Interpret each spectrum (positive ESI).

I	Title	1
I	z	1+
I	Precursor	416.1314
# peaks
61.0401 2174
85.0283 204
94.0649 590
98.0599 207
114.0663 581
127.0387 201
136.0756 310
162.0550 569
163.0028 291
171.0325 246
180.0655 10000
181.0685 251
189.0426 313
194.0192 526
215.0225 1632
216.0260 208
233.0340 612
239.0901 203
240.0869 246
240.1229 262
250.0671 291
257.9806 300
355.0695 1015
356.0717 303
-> By mass alone: 114.0663 C4H8N3O+, 94.0649 C6H8N+. No formula scored well. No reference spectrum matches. Observed at 68 s.

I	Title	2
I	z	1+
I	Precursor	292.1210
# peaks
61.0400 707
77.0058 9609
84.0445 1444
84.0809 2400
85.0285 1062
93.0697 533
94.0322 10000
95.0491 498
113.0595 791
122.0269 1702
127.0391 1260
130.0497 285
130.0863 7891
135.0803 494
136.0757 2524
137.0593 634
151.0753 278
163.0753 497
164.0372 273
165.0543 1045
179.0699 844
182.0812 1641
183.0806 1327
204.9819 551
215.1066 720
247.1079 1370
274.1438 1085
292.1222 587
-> By mass alone: 136.0757 C8H10NO+, 130.0863 C6H12NO2+, 127.0391 C6H7O3+, 113.0595 C6H9O2+, 93.0697 C7H9+, 85.0285 C4H5O2+, 84.0809 C5H10N+, 84.0445 C4H6NO+. Often a marker: 136.0757 (tyrosine immonium), 84.0809 (lysine or pipecolate immonium); isomers are possible. Ranked ion formulas (unconfirmed): C12H22NO5S+ (score 0.36, explains 79%). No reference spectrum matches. Observed at 69 s.

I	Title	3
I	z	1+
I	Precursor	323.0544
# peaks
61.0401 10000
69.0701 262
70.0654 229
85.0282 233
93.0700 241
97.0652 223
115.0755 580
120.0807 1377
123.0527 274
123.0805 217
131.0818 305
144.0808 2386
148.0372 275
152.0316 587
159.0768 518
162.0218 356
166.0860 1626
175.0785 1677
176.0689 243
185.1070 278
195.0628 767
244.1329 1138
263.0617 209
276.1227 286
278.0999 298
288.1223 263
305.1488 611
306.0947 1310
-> By mass alone: 159.0768 C6H11N2O3+, 144.0808 C10H10N+, 120.0807 C8H10N+, 115.0755 C6H11O2+. Ranked ion formulas (unconfirmed): C10H15N2O8S+ (score 0.27, explains 68%). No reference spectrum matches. Observed at 65 s.

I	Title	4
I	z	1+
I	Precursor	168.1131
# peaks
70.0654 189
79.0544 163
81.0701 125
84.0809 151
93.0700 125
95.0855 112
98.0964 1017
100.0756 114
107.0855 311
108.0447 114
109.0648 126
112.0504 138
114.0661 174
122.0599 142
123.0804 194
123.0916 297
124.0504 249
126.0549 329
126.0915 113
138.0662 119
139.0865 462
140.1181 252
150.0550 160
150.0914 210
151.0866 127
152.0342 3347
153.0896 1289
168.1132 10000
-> Best ion formula, uncertain: C8H14N3O+. Observed at 66 s.

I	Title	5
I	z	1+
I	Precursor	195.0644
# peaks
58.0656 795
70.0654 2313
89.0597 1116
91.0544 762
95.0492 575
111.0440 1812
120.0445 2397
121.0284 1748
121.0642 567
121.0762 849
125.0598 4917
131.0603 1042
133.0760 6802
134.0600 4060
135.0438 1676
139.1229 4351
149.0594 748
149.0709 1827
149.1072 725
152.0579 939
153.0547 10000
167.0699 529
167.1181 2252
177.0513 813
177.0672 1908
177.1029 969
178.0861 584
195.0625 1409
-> Losses from the precursor: C2H2O to 153.0547, C2H4O2 to 135.0438. By mass alone: 153.0547 C8H9O3+, 131.0603 C8H7N2+, 125.0598 C7H9O2+, 121.0762 C7H9N2+, 111.0440 C6H7O2+, 95.0492 C6H7O+, 91.0544 C7H7+, 89.0597 C4H9O2+, 58.0656 C3H8N+. No formula scored well. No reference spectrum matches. Observed at 69 s.

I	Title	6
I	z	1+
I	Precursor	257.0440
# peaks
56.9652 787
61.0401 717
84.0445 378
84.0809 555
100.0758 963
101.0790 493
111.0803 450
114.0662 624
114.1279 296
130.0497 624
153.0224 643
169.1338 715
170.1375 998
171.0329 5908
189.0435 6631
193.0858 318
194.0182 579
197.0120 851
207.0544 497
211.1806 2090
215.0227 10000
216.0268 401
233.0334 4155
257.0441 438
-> By mass alone: 130.0497 C5H8NO3+, 114.0662 C4H8N3O+, 100.0758 C5H10NO+. No formula scored well. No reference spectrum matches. Observed at 68 s.

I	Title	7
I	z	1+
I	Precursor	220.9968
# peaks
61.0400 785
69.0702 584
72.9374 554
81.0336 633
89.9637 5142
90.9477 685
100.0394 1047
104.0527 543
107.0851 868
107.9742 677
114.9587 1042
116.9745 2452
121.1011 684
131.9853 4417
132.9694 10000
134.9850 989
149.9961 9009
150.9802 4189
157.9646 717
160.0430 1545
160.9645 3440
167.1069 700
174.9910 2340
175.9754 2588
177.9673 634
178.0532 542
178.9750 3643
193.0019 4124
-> Reads as inorganic or metal-containing ion. (p = 0.80). Observed at 67 s.

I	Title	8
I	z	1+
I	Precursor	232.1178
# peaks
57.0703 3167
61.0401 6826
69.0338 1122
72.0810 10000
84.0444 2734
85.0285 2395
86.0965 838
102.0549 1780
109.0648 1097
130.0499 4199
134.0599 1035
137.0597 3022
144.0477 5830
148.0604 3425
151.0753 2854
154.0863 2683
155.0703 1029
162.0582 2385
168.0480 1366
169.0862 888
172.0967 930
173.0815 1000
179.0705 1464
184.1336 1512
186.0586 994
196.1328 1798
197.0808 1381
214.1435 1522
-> Best ion formula, uncertain: C10H18NO5+. (p = 0.63). Observed at 66 s.
Peak formulas, by exact mass: m/z 197.0808 C10H13O4+ (H2O + NH3 lost) | m/z 179.0705 C10H11O3+ (2 H2O + NH3 lost) | m/z 173.0815 C8H13O4+ (C2H5NO lost) | m/z 172.0967 C8H14NO3+ (C2H4O2 lost) | m/z 169.0862 C9H13O3+ (CH5NO2 lost) | m/z 155.0703 C8H11O3+ (C2H7NO2 lost) | m/z 154.0863 C8H12NO2+ (C2H6O3 lost) | m/z 151.0753 C9H11O2+ (CH7NO3 lost) | m/z 148.0604 C5H10NO4+ (C5H8O lost) | m/z 137.0597 C8H9O2+ (C2H9NO3 lost) | m/z 134.0599 C8H8NO+ (C2H10O4 lost) | m/z 130.0499 C5H8NO3+ (C5H10O2 lost) | m/z 109.0648 C7H9O+ (C3H9NO4 lost) | m/z 102.0549 C4H8NO2+ (C6H10O3 lost) | m/z 86.0965 C5H12N+ (C5H6O5 lost) | m/z 85.0285 C4H5O2+ (C6H13NO3 lost) | m/z 84.0444 C4H6NO+ (C6H12O4 lost) | m/z 72.0810 C4H10N+ (C6H8O5 lost) | m/z 69.0338 C4H5O+ (C6H13NO4 lost) | m/z 57.0703 C4H9+ (C6H9NO5 lost)

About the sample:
Organism: Homo sapiens
Mass spectrometer: Q Exactive
This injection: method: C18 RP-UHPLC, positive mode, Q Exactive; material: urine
Dataset: IIN - Seed Urine Data
MassIVE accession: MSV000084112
